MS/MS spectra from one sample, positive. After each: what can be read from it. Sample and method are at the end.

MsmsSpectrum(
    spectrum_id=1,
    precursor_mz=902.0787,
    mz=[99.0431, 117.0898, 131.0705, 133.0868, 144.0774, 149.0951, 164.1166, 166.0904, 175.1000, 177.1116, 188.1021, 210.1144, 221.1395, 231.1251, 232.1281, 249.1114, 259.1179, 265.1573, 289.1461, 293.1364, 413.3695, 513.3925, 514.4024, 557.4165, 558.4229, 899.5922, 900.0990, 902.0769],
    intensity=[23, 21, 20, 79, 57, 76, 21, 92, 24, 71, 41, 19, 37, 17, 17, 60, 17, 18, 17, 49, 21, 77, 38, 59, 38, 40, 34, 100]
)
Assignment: Low-mass fragments fit 133.0868 C6H13O3+, 131.0705 C6H11O3+. Possible markers: 133.0868 (polyethylene glycol unit). Eluted at 12.0 min.

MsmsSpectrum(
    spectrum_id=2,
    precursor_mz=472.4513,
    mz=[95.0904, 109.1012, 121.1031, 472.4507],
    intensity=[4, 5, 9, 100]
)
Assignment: Best ion formula, uncertain: C32H58NO+. Eluted at 12.1 min.

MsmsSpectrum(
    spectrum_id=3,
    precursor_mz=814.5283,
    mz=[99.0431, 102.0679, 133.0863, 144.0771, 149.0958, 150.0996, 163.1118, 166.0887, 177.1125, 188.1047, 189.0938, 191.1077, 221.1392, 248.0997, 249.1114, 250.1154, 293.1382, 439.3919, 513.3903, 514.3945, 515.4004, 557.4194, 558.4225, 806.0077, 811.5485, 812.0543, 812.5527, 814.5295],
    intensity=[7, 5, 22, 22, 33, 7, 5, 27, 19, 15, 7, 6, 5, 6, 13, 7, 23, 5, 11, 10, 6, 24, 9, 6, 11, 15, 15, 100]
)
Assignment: Low-mass fragments fit 133.0863 C6H13O3+. Possible markers: 133.0863 (polyethylene glycol unit). Eluted at 12.1 min.

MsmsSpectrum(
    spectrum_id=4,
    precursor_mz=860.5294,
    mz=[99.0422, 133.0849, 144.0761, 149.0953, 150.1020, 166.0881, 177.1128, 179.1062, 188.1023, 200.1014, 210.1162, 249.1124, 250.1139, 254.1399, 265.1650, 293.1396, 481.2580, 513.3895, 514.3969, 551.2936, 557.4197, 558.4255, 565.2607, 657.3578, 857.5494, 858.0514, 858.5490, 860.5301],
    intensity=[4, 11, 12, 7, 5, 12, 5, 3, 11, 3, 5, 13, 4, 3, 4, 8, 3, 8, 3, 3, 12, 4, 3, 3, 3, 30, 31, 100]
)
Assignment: Low-mass fragments fit 150.1020 C8H12N3+, 144.0761 C5H10N3O2+. Eluted at 12.0 min.

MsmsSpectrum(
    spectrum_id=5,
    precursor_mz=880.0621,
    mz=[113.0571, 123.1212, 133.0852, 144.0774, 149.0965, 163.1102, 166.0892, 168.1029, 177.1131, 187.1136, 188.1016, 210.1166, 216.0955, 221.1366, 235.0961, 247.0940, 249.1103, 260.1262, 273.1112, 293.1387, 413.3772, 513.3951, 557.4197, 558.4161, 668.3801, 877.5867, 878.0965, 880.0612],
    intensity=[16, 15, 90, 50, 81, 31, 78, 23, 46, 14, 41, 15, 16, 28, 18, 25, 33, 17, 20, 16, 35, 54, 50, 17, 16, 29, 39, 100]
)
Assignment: Low-mass fragments fit 149.0965 C10H13O+. Eluted at 12.0 min.

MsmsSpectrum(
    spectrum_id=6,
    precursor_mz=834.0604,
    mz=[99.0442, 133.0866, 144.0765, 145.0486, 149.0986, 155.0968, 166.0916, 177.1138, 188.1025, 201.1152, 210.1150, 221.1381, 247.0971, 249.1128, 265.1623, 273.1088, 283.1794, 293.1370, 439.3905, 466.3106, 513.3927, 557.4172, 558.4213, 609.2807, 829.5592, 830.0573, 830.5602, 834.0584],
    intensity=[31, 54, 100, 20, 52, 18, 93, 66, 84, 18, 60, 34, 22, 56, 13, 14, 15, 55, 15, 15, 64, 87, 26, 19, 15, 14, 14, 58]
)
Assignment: Low-mass fragments fit 144.0765 C5H10N3O2+, 133.0866 C6H13O3+, 99.0442 C5H7O2+. Possible markers: 133.0866 (polyethylene glycol unit). Eluted at 12.1 min.

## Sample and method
Species: Homo sapiens
Acquired on: maXis
Study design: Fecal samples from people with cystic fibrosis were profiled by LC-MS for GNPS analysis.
Material: feces
Clinical group: cystic fibrosis
Title: CF Fecal study
